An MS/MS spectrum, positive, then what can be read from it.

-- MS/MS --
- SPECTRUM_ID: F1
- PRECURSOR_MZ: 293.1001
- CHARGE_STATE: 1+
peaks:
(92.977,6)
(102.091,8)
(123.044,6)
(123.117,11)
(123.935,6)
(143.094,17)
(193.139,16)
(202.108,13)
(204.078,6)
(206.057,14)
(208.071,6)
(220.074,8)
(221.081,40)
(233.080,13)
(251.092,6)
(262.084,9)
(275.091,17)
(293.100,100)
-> Neutral losses: C2H4O2 to 233.080. By mass alone: 123.117 C9H15+, 123.044 C7H7O2+, 102.091 C5H12NO+. No confident formula. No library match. Observed at 2.0 min.

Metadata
Organism: Homo sapiens
Instrument: Q Exactive
Time: day 20
Clinical group: Staphylococcus aureus device infection
Extract: ethanol-water (1:1)
Method: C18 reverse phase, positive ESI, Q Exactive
Material: nasal cavity swab
Treatment: bacteriophage therapy with antibiotics
Project: Bacteriophage
Accession: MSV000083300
